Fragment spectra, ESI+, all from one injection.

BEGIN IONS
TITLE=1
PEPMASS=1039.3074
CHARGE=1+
443.172 2
309.097 5 C15H17O7+
303.050 100 C15H11O7+
293.102 18 C15H17O6+
275.089 2
263.091 2
147.044 9 C9H7O2+
133.065 46 C9H9O+
131.049 24 C9H7O+
105.070 2
END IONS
Ion C48H56NaO24+, likely [M+Na]+ of C48H56O24; structure open. Another ion of the same compound would help confirm this. Retention time: 285 s.

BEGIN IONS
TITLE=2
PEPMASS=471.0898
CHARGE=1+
471.090 54 C21H20NaO11+ precursor
325.031 100 C15H10NaO7+
303.053 5
238.129 4
169.047 21 C6H10NaO4+
146.167 4
137.060 6 C8H9O2+
118.914 4
95.872 4
END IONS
Ion C21H20NaO11+, likely [M+Na]+ of C21H20O11; structure open. Retention time: 292 s.
Ranked candidates for C21H20O11 [M+Na]+: quercetin 3-O-rhamnofuranoside, CC(O)C1OC(Oc2c(-c3ccc(O)c(O)c3)oc3cc(O)cc(O)c3c2=O)C(O)C1O: 46% | CC1C(Oc2c(-c3ccc(O)c(O)c3)oc3cc(O)cc(O)c3c2=O)OC(O)C(O)C1O: 5% | none of these: 49%

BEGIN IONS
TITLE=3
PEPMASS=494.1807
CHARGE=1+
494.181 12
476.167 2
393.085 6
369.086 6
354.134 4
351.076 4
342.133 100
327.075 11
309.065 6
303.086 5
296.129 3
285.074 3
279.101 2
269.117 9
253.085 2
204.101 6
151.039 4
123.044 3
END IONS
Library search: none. Candidate ion formulas, none certain: C27H28NO8+ (93% of fragment height); C19H32N3O10S+ (97% of fragment height). Top candidate: [M+H]+ of C27H27NO8. Assuming C27H28NO8+: fragments: 342.133 C19H20NO5+, 303.086 C16H15O6+, 269.117 C17H17O3+, 204.101 C12H14NO2+, 151.039 C8H7O3+. Retention time: 276 s.

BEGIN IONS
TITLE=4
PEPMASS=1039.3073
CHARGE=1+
443.170 2
345.060 2
309.096 7
303.050 100 C15H11O7+
293.102 20 C15H17O6+
275.091 2
263.091 2
147.044 8 C9H7O2+
133.065 46 C9H9O+
131.049 26 C9H7O+
117.070 2
105.070 3
END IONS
Ion C48H56NaO24+, likely [M+Na]+ of C48H56O24; structure open. Another ion of the same compound would help confirm this. Retention time: 286 s.

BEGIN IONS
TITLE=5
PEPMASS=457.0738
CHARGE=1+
457.074 100 C20H18NaO11+ precursor
409.158 10
402.024 7
325.032 97 C15H10NaO7+
310.720 7
303.107 16
299.754 7
281.115 17
272.110 27
250.097 6
193.159 12
191.143 13
155.031 9
57.989 6
END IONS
[M+Na]+ of C20H18O11; a weak lead is avicularin, O=c1c(OC2OC(CO)C(O)C2O)c(-c2ccc(O)c(O)c2)oc2cc(O)cc(O)c12 or something close to it. Retention time: 283 s.
Ranked candidates for C20H18O11 [M+Na]+: avicularin, O=c1c(OC2OC(CO)C(O)C2O)c(-c2ccc(O)c(O)c2)oc2cc(O)cc(O)c12: 39% | none of these: 61%

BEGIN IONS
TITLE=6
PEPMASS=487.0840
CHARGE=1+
487.085 100 C21H20NaO12+ precursor
325.031 14 C15H10NaO7+
324.024 5 C15H9NaO7+•
272.109 1
185.042 26 C6H10NaO5+
147.044 1 C9H7O2+
END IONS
[M+Na]+ of C21H20O12; a weak lead is Hyperoside, O=c1c(OC2OC(CO)C(O)C(O)C2O)c(-c2ccc(O)c(O)c2)oc2cc(O)cc(O)c12 or something close to it. Likely class: Flavonoids. Retention time: 273 s.
Ranked candidates for C21H20O12 [M+Na]+: Hyperoside, O=c1c(OC2OC(CO)C(O)C(O)C2O)c(-c2ccc(O)c(O)c2)oc2cc(O)cc(O)c12: 65% | Isoquercitroside, O=c1c(OC2OC(C(O)CO)C(O)C2O)c(-c2ccc(O)c(O)c2)oc2cc(O)cc(O)c12: 8% | none of these: 27%

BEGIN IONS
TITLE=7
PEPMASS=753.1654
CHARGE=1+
591.115 7 C30H23O13+
573.103 22 C30H21O12+
529.075 3
505.077 4
481.074 2
463.066 7 C24H15O10+
451.066 58 C23H15O10+
439.066 100 C22H15O10+
421.055 15 C22H13O9+
153.019 3
147.044 7 C9H7O2+
123.044 19 C7H7O2+
91.040 3
85.029 3
END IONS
Ion C36H33O18+, likely [M+H]+ of C36H32O18; structure open. Retention time: 253 s.

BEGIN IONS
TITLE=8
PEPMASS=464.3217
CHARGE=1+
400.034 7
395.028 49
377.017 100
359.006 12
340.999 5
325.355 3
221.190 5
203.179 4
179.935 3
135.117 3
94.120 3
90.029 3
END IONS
Ion formula C23H46NO8+; adduct and structure open. A better scan would help confirm this. Much of the strong signal is not assigned to this ion. Retention time: 293 s.

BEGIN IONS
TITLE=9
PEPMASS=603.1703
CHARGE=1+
603.172 6 C27H32NaO14+ precursor
547.092 3
451.125 4 C21H23O11+
441.118 95
423.109 3
406.194 3
395.115 6
289.070 100 C15H13O6+
234.015 2
167.070 2
123.045 2
85.029 3
END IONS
Tentative composition C27H32NaO14+. A better scan would help confirm this. Retention time: 249 s.

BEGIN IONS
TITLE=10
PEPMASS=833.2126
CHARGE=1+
369.118 22 C17H21O9+
351.108 3
303.050 59 C15H11O7+
207.065 100 C11H11O4+
175.039 7 C10H7O3+
END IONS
[M+H]+ of C38H40O21; a weak lead is Quercetin 3-(6'''-sinapylglucosyl)(1->2)-galactoside, COc1cc(C=CC(=O)OCC2OC(OC3C(Oc4c(-c5ccc(O)c(O)c5)oc5cc(O)cc(O)c5c4=O)OC(CO)C(O)C3O)C(O)C(O)C2O)cc(OC)c1O or something close to it. Likely class: Flavonoids. Retention time: 264 s.
Ranked candidates for C38H40O21 [M+H]+: Quercetin 3-(6'''-sinapylglucosyl)(1->2)-galactoside, COc1cc(C=CC(=O)OCC2OC(OC3C(Oc4c(-c5ccc(O)c(O)c5)oc5cc(O)cc(O)c5c4=O)OC(CO)C(O)C3O)C(O)C(O)C2O)cc(OC)c1O: 22% | COc1cc(C=CC(=O)OC2C(OC3C(Oc4c(-c5ccc(O)c(O)c5)oc5cc(O)cc(O)c5c4=O)OC(CO)C(O)C3O)OC(CO)C(O)C2O)cc(OC)c1O (in silico): 4% | COc1cc(C=CC(=O)OCC2OC(Oc3c(-c4ccc(O)c(O)c4)oc4cc(O)cc(O)c4c3=O)C(OC3OC(CO)C(O)C(O)C3O)C(O)C2O)cc(OC)c1O (in silico): 4% | none of these: 70%

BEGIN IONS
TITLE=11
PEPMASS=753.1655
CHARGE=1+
591.115 7 C30H23O13+
573.104 23 C30H21O12+
481.078 3
463.065 6 C24H15O10+
451.066 44 C23H15O10+
439.066 100 C22H15O10+
421.055 13 C22H13O9+
379.042 2
299.020 2
287.055 2
153.018 3
123.044 14 C7H7O2+
91.039 3
85.029 2
61.029 2
END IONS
Ion C36H33O18+, likely [M+H]+ of C36H32O18; structure open. Retention time: 250 s.

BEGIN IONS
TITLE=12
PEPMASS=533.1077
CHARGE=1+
533.108 23 C28H21O11+ precursor
515.097 5 C28H19O10+ (loss of H2O)
407.076 30 C22H15O8+
381.098 3
379.082 6 C21H15O7+
367.083 3
365.065 3
287.055 100 C15H11O6+
285.039 4
275.056 3
247.060 52 C13H11O5+
END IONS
Ion C28H21O11+, likely [M+H]+ of C28H20O11; structure open. Retention time: 249 s.

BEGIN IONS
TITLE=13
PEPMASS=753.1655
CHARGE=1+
643.102 2
591.116 8 C30H23O13+
573.102 24 C30H21O12+
481.075 3
463.066 7 C24H15O10+
451.066 41 C23H15O10+
439.066 100 C22H15O10+
421.054 14 C22H13O9+
403.043 3
379.041 2
287.055 2
153.018 2
123.044 12 C7H7O2+
END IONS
Ion C36H33O18+, likely [M+H]+ of C36H32O18; structure open. Retention time: 249 s.

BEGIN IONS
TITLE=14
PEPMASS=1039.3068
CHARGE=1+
958.115 3
746.250 3
378.372 3
304.327 2
303.049 100
293.102 10 C15H17O6+
220.920 3
146.140 2
133.065 58 C9H9O+
131.049 14 C9H7O+
END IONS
Ion C48H56NaO24+, likely [M+Na]+ of C48H56O24; structure open. Another ion of the same compound would help confirm this. Retention time: 297 s.

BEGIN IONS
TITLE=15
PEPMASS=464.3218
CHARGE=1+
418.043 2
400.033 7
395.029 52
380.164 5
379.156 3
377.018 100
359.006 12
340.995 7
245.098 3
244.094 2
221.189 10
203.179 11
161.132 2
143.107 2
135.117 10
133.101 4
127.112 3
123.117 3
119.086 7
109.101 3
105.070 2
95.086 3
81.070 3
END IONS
Ion formula C23H46NO8+; adduct and structure open. A better scan would help confirm this. Much of the strong signal is not assigned to this ion. Retention time: 292 s.

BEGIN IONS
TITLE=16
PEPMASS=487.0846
487.085 100 C21H20NaO12+ precursor
333.081 1
325.032 9 C15H10NaO7+
324.023 2 C15H9NaO7+•
238.227 1
185.042 14 C6H10NaO5+
92.098 1
END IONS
[M+Na]+ of C21H20O12; a weak lead is Hyperoside, O=c1c(OC2OC(CO)C(O)C(O)C2O)c(-c2ccc(O)c(O)c2)oc2cc(O)cc(O)c12 or something close to it. Likely class: Flavonoids. Retention time: 278 s.
Ranked candidates for C21H20O12 [M+Na]+: Hyperoside, O=c1c(OC2OC(CO)C(O)C(O)C2O)c(-c2ccc(O)c(O)c2)oc2cc(O)cc(O)c12: 65% | Isoquercitroside, O=c1c(OC2OC(C(O)CO)C(O)C2O)c(-c2ccc(O)c(O)c2)oc2cc(O)cc(O)c12: 8% | none of these: 27%

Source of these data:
Organism or sample type: Vaccinium macrocarpon
Acquired on: Orbitrap Fusion
This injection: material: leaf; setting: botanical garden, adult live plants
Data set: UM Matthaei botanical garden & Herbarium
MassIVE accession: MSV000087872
